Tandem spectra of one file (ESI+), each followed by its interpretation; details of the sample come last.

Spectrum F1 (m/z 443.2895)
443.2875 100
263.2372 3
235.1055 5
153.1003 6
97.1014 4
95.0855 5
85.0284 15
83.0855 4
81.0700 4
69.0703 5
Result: Fragments with one fitting formula: 97.1014 C7H13+, 95.0855 C7H11+, 85.0284 C4H5O2+, 83.0855 C6H11+, 81.0700 C6H9+, 69.0703 C5H9+. No formula scored well. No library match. RT = 4.7 min

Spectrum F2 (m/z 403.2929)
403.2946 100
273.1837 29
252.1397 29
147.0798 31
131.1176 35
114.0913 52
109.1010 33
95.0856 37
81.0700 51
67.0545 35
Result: Tentative composition C24H39N2O3+. RT = 4.7 min.
Annotated peaks: 67.0545 C5H7+; 81.0700 C6H9+; 95.0856 C7H11+; 109.1010 C8H13+; 114.0913 C6H12NO+; 131.1176 C6H15N2O+; 147.0798 C10H11O+; 273.1837 C18H25O2+; 403.2946 C24H39N2O3+ precursor

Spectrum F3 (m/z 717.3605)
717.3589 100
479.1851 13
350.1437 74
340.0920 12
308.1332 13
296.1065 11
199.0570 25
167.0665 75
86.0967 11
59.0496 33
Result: Fragments with one fitting formula: 86.0967 C5H12N+, 59.0496 C3H7O+. No formula scored well. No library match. RT = 4.7 min

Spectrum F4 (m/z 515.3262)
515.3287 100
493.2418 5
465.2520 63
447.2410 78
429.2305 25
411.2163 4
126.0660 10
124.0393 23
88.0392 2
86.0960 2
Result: Fragments with one fitting formula: 126.0660 C5H8N3O+, 124.0393 C6H6NO2+. No formula scored well. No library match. RT = 4.7 min

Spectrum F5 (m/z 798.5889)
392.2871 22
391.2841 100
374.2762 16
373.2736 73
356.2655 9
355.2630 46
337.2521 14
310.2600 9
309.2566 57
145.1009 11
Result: Likely 12-Ketolithocholic acid, CC(CCC(=O)O)C1CCC2C3CCC4CC(O)CCC4(C)C3CC(=O)C12C or a close isomer (C24H38O4, [2M+NH4]+). Class: Steroids and steroid derivatives. This ion alone may not settle the call. RT = 4.7 min.
Annotated peaks: 145.1009 C11H13+; 309.2566 C23H33+; 337.2521 C24H33O+; 355.2630 C24H35O2+; 373.2736 C24H37O3+; 391.2841 C24H39O4+

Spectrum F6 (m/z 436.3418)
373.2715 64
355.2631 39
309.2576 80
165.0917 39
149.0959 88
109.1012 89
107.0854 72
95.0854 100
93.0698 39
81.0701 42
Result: Tentative composition C26H46NO4+. RT = 4.7 min.
Structure candidates for C26H42O4 [M+NH4]+, most likely first: 22% Maxacalcitol, C=C1C(=CC=C2CCCC3(C)C2CCC3C(C)OCCC(C)(C)O)CC(O)CC1O; 78% none of these
Annotated peaks: 81.0701 C6H9+; 93.0698 C7H9+; 95.0854 C7H11+; 107.0854 C8H11+; 109.1012 C8H13+; 149.0959 C10H13O+; 165.0917 C10H13O2+; 309.2576 C23H33+; 355.2631 C24H35O2+ loss of C2H11NO2; 373.2715 C24H37O3+ loss of C2H9NO

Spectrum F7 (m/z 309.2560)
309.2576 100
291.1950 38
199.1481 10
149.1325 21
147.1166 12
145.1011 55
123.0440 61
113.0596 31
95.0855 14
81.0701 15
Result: Fragments with one fitting formula: 149.1325 C11H17+, 147.1166 C11H15+, 145.1011 C11H13+, 95.0855 C7H11+, 81.0701 C6H9+. No formula scored well. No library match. RT = 4.7 min

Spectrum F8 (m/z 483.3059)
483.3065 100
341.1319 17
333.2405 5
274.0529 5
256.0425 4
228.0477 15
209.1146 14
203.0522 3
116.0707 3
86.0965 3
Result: Fragments with one fitting formula: 116.0707 C5H10NO2+, 86.0965 C5H12N+. Commonly read as 86.0965 (leucine or isoleucine immonium), though other structures fit. No formula scored well. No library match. RT = 4.8 min

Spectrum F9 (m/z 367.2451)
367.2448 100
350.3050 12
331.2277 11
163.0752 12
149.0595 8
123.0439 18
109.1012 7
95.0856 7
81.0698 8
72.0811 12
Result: [M+Na]+ of C19H36O5; a weak lead is bempedoic acid, CC(C)(CCCCCC(O)CCCCCC(C)(C)C(=O)O)C(=O)O or something close to it. A better scan would help confirm this. RT = 4.8 min.
Structure candidates for C19H36O5 [M+Na]+, most likely first: 53% bempedoic acid, CC(C)(CCCCCC(O)CCCCCC(C)(C)C(=O)O)C(=O)O; 47% none of these
Annotated peaks: 81.0698 C6H9+; 95.0856 C7H11+; 109.1012 C8H13+; 123.0439 C7H7O2+; 149.0595 C9H9O2+; 163.0752 C10H11O2+; 367.2448 C19H36NaO5+ precursor

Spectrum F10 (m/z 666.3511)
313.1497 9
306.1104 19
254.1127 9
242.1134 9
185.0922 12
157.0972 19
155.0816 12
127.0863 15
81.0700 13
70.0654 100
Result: Tentative composition C32H52N5O8S+. RT = 4.8 min.
Annotated peaks: 70.0654 C4H8N+; 81.0700 C6H9+; 127.0863 C6H11N2O+; 155.0816 C7H11N2O2+; 157.0972 C7H13N2O2+; 185.0922 C8H13N2O3+; 242.1134 C10H16N3O4+; 254.1127 C11H16N3O4+; 306.1104 C11H20N3O5S+

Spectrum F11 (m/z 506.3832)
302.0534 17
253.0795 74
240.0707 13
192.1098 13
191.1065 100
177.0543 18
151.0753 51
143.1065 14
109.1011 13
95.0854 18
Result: C30H52NO5+; most likely C30H48O5 as [M+NH4]+. No structure assigned. RT = 4.8 min.
Annotated peaks: 95.0854 C7H11+; 109.1011 C8H13+; 143.1065 C8H15O2+; 151.0753 C9H11O2+; 177.0543 C10H9O3+; 191.1065 C12H15O2+

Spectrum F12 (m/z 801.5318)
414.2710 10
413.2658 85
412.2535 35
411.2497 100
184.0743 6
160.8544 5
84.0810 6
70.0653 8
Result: Fragments with one fitting formula: 84.0810 C5H10N+, 70.0653 C4H8N+. No formula scored well. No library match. RT = 4.8 min

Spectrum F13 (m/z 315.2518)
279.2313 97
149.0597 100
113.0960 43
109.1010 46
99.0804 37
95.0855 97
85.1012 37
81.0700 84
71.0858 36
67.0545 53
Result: Ion formula C18H35O4+; adduct and structure open. RT = 4.8 min.
Annotated peaks: 67.0545 C5H7+; 71.0858 C5H11+; 81.0700 C6H9+; 85.1012 C6H13+; 95.0855 C7H11+; 99.0804 C6H11O+; 109.1010 C8H13+; 113.0960 C7H13O+; 279.2313 C18H31O2+ loss of 2 H2O

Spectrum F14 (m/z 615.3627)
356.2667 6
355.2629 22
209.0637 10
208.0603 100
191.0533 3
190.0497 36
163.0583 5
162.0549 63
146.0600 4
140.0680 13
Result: Tentative composition C34H51N2O8+. Class: Steroids and steroid derivatives. RT = 4.8 min.
Annotated peaks: 146.0600 C9H8NO+; 162.0549 C9H8NO2+; 190.0497 C10H8NO3+; 208.0603 C10H10NO4+; 355.2629 C24H35O2+

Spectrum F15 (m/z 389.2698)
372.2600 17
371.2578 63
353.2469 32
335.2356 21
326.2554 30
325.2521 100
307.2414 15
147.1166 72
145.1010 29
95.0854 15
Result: C24H37O4+; most likely C24H36O4 as [M+H]+. No structure assigned. Class: Steroids and steroid derivatives. RT = 4.8 min.
Structure candidates for C24H36O4 [M+H]+, most likely first: 48% 3,12-Diketocholanic acid, CC(CCC(=O)O)C1CCC2C3CCC4CC(=O)CCC4(C)C3CC(=O)C12C; 4% 7,12-Dioxo-5beta-cholan-24-oic acid, CC(CCC(=O)O)C1CCC2C3C(=O)CC4CCCCC4(C)C3CC(=O)C12C; 4% CC(CCC(=O)O)C1CCC2C3CCC4CCCC(=O)C4(C)C3CC(=O)C12C; 3% 3,7-Diketocholanic acid, CC(CCC(=O)O)C1CCC2C3C(=O)CC4CC(=O)CCC4(C)C3CCC12C; 41% none of these
Annotated peaks: 95.0854 C7H11+; 145.1010 C11H13+; 147.1166 C11H15+; 307.2414 C23H31+ loss of CH6O4; 325.2521 C23H33O+ loss of CH2O2 + H2O; 335.2356 C24H31O+ loss of 3 H2O; 353.2469 C24H33O2+ loss of 2 H2O; 371.2578 C24H35O3+ loss of H2O

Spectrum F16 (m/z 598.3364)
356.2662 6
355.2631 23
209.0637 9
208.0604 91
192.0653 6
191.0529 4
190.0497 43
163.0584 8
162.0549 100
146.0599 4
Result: No formula scored well. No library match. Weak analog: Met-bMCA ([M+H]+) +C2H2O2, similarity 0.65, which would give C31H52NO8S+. RT = 4.9 min

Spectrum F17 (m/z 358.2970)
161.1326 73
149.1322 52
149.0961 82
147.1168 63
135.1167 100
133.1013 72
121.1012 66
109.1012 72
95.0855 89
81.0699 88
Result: Tentative composition C20H40NO4+. Class: Fatty Acyls. A better scan would help confirm this. RT = 4.9 min.
Annotated peaks: 81.0699 C6H9+; 95.0855 C7H11+; 109.1012 C8H13+; 121.1012 C9H13+; 133.1013 C10H13+; 135.1167 C10H15+; 147.1168 C11H15+; 149.0961 C10H13O+; 149.1322 C11H17+; 161.1326 C12H17+

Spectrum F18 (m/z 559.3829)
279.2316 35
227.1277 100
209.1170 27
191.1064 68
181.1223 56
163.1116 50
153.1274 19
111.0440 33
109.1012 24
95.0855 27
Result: C30H55O9+; most likely C30H54O9 as [M+H]+. No structure assigned. RT = 4.9 min.
Annotated peaks: 95.0855 C7H11+; 109.1012 C8H13+; 111.0440 C6H7O2+; 153.1274 C10H17O+; 163.1116 C11H15O+; 181.1223 C11H17O2+; 191.1064 C12H15O2+; 209.1170 C12H17O3+; 227.1277 C12H19O4+; 279.2316 C18H31O2+

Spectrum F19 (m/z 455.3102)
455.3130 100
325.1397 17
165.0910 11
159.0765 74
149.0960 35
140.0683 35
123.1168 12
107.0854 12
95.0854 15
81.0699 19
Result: Fragments with one fitting formula: 159.0765 C6H11N2O3+, 123.1168 C9H15+, 107.0854 C8H11+, 95.0854 C7H11+, 81.0699 C6H9+. No formula scored well. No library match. RT = 4.9 min

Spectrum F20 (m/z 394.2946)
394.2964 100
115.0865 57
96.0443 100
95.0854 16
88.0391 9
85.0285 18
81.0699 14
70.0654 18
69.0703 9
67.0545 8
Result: Tentative composition C23H40NO4+. A better scan would help confirm this. RT = 4.9 min.
Annotated peaks: 67.0545 C5H7+; 69.0703 C5H9+; 70.0654 C4H8N+; 81.0699 C6H9+; 85.0285 C4H5O2+; 88.0391 C3H6NO2+; 95.0854 C7H11+; 96.0443 C5H6NO+; 394.2964 C23H40NO4+ precursor

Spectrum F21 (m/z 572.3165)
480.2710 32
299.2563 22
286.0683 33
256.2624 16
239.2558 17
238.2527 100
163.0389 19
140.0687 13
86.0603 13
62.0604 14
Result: Fragments with one fitting formula: 86.0603 C4H8NO+, 62.0604 C2H8NO+. No formula scored well. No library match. RT = 4.9 min

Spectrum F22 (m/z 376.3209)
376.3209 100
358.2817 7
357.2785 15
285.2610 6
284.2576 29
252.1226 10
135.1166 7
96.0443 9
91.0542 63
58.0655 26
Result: C24H42NO2+; most likely C24H42NO2 as [M]+. No structure assigned. RT = 4.9 min.
Annotated peaks: 58.0655 C3H8N+; 91.0542 C7H7+; 96.0443 C5H6NO+; 135.1166 C10H15+; 284.2576 C17H34NO2+ loss of C7H8; 376.3209 C24H42NO2+ precursor

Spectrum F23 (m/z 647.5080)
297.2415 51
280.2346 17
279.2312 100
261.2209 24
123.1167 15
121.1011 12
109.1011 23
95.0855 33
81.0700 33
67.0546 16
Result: Tentative composition C36H71O9+. This ion alone may not settle the call. RT = 4.9 min.
Annotated peaks: 67.0546 C5H7+; 81.0700 C6H9+; 95.0855 C7H11+; 109.1011 C8H13+; 121.1011 C9H13+; 123.1167 C9H15+; 261.2209 C18H29O+; 279.2312 C18H31O2+; 297.2415 C18H33O3+

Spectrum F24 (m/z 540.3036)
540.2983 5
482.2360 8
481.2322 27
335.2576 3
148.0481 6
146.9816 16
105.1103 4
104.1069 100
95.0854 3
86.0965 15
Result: C26H48NNaO7P+; most likely C26H48NO7P as [M+Na]+. No structure assigned. Class: Glycerophospholipids. RT = 4.9 min.
Annotated peaks: 86.0965 C5H12N+; 104.1069 C5H14NO+; 146.9816 C2H5NaO4P+; 481.2322 C23H39NaO7P+ loss of C3H9N

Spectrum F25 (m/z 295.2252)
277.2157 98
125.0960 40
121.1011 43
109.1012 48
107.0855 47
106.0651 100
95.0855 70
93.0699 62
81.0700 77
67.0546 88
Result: Ion formula C18H31O3+; adduct and structure open. RT = 4.9 min.
Annotated peaks: 67.0546 C5H7+; 81.0700 C6H9+; 93.0699 C7H9+; 95.0855 C7H11+; 107.0855 C8H11+; 109.1012 C8H13+; 121.1011 C9H13+; 125.0960 C8H13O+; 277.2157 C18H29O2+ loss of H2O

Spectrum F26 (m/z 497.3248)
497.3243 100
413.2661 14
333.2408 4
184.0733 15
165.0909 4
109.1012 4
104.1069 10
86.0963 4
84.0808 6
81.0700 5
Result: Fragments with one fitting formula: 109.1012 C8H13+, 104.1069 C5H14NO+, 86.0963 C5H12N+, 84.0808 C5H10N+, 81.0700 C6H9+. Commonly read as 104.1069 (choline), 84.0808 (lysine or pipecolate immonium), though other structures fit. No formula scored well. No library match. RT = 4.9 min

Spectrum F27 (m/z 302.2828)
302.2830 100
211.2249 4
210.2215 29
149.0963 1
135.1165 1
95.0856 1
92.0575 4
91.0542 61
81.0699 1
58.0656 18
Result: C21H36N+; most likely C21H36N as [M]+. No structure assigned. Class: Benzene and substituted derivatives. RT = 4.9 min.
Structure candidates for C21H36N [M]+, most likely first: 23% C=CCCCCCCCCCC[N+](C)(C)Cc1ccccc1 (in silico); 77% none of these
Annotated peaks: 58.0656 C3H8N+; 91.0542 C7H7+; 210.2215 C14H28N+ loss of C7H8; 302.2830 C21H36N+ precursor

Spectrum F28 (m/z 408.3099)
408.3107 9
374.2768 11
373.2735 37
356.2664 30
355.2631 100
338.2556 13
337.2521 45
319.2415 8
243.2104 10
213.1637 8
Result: [M+NH4]+ of C24H38O4; a weak lead is 7alpha-hydroxy-3-oxo-5beta-cholan-24-oate, CC(CCC(=O)O)C1CCC2C3C(O)CC4CC(=O)CCC4(C)C3CCC12C or something close to it. Class: Steroids and steroid derivatives. RT = 5.0 min.
Structure candidates for C24H38O4 [M+NH4]+, most likely first: 41% 7alpha-hydroxy-3-oxo-5beta-cholan-24-oate, CC(CCC(=O)O)C1CCC2C3C(O)CC4CC(=O)CCC4(C)C3CCC12C; 24% 12alpha-hydroxy-3-oxo-5beta-cholan-24-oate, CC(CCC(=O)O)C1CCC2C3CCC4CC(=O)CCC4(C)C3CC(O)C12C; 6% 3beta-Hydroxy-11-oxo-5beta-cholan-24-oic Acid, CC(CCC(=O)O)C1CCC2C3CCC4CC(O)CCC4(C)C3C(=O)CC12C; 5% CC(CCC(=O)O)C1CCC2C3CC(=O)C4CC(O)CCC4(C)C3CCC12C; 24% none of these
Annotated peaks: 213.1637 C16H21+; 243.2104 C18H27+; 319.2415 C24H31+ loss of H11NO4; 337.2521 C24H33O+ loss of H9NO3; 355.2631 C24H35O2+ loss of 2 H2O + NH3; 373.2735 C24H37O3+ loss of H2O + NH3; 408.3107 C24H42NO4+ precursor

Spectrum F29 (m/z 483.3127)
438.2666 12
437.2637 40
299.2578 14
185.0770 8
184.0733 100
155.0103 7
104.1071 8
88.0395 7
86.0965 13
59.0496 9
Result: Fragments with one fitting formula: 104.1071 C5H14NO+, 88.0395 C3H6NO2+, 86.0965 C5H12N+, 59.0496 C3H7O+. No formula scored well. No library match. RT = 5.0 min

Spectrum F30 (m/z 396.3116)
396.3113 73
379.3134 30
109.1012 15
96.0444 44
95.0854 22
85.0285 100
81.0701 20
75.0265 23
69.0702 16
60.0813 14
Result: Tentative composition C23H42NO4+. A better scan would help confirm this. RT = 5.0 min.
Annotated peaks: 60.0813 C3H10N+; 69.0702 C5H9+; 81.0701 C6H9+; 85.0285 C4H5O2+; 95.0854 C7H11+; 96.0444 C5H6NO+; 109.1012 C8H13+; 396.3113 C23H42NO4+ precursor

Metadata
Organism or sample type: Mus musculus
Instrument: Q Exactive
Strain: C57BL/6N
Material: feces
Method: C18 UHPLC, Q Exactive, positive mode
Project: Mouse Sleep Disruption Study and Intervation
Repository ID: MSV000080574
